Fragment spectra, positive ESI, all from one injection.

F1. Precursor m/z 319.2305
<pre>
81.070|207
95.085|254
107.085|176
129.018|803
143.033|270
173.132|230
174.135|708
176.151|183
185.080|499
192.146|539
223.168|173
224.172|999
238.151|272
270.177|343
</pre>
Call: Ion formula C16H32NO5+; adduct and structure open. What was isolated is the M+1 isotope of that ion. RT 9.6 min.

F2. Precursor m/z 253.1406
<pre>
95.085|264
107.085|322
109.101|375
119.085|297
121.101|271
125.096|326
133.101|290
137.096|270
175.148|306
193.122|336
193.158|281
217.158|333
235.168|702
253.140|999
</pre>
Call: Best ion formula, uncertain: C12H22NaO4+. This scan alone may not settle the call. Confidence 0.76. RT 8.9 min.

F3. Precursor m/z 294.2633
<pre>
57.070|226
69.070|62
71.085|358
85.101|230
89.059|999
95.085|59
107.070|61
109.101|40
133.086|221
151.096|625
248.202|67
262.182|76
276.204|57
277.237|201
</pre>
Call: Mass differences fit NH3 to 277.237. Peaks explained: 151.096 C6H15O4+, 85.101 C6H13+, 71.085 C5H11+, 57.070 C4H9+. [M+NH4]+ of C15H32O4; best candidate, uncertain: 2-[2-(2-nonoxyethoxy)ethoxy]ethanol, CCCCCCCCCOCCOCCOCCO. Confidence 0.51. RT 9.8 min.
Chance of each structure for C15H32O4 [M+NH4]+: 2-[2-(2-nonoxyethoxy)ethoxy]ethanol, CCCCCCCCCOCCOCCOCCO (51%); 2-[2-[2-(7-methyloctoxy)ethoxy]ethoxy]ethanol, CC(C)CCCCCCOCCOCCOCCO (3%); something else (46%)

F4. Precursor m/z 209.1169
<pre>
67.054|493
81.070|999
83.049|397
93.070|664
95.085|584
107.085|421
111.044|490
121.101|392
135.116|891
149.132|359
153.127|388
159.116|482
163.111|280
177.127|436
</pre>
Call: Mass differences fit CH2O2 to 163.111, C2H2O3 to 135.116. Ion formula C12H17O3+; adduct and structure open. This scan alone may not settle the call. Confidence 0.98. RT 9.1 min.

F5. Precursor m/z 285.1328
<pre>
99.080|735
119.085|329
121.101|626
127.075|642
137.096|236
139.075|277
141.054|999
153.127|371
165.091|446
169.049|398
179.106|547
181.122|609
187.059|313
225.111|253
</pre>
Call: Mass differences fit C2H4O2 to 225.111, C6H10O4 to 139.075. Main product ions: 141.054 C7H9O3+, 127.075 C7H11O2+, 121.101 C9H13+, 99.080 C6H11O+. Likely formula C14H20O6 ([M+H]+, ion C14H21O6+). Confidence 0.89. RT 9.0 min.

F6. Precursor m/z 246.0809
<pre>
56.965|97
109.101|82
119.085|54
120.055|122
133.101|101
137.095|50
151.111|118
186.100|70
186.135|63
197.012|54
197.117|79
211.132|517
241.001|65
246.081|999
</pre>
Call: By mass alone: 120.055 C6H6N3+, 109.101 C8H13+. No confident formula. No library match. RT 9.0 min.

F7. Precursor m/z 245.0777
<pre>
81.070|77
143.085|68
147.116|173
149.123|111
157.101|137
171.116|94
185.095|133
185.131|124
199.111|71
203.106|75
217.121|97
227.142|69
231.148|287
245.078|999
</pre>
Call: Assigned ions: 143.085 C11H11+, 81.070 C6H9+. Likely formula C12H14O4 ([M+Na]+, ion C12H14NaO4+). RT 8.9 min.

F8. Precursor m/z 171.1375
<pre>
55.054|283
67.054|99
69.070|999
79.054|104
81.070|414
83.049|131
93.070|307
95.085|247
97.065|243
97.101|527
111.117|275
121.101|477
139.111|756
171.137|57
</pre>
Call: Mass differences fit CH4O to 139.111, C2H4O2 to 111.117. Assigned ions: 139.111 C9H15O+, 121.101 C9H13+, 97.101 C7H13+, 93.070 C7H9+, 81.070 C6H9+, 69.070 C5H9+. A weak lead: FA 9:1 methyl ester, C10H18O2, [M+H]+. Confidence 0.52. RT 9.7 min.

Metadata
Source given for the study: environmental samples
Study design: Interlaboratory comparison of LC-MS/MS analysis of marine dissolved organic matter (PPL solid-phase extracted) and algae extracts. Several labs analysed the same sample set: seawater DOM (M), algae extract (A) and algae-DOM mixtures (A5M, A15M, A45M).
Material: algae extract 5% in marine DOM
Extract: PPL solid-phase extraction
Method: laboratory 16
Data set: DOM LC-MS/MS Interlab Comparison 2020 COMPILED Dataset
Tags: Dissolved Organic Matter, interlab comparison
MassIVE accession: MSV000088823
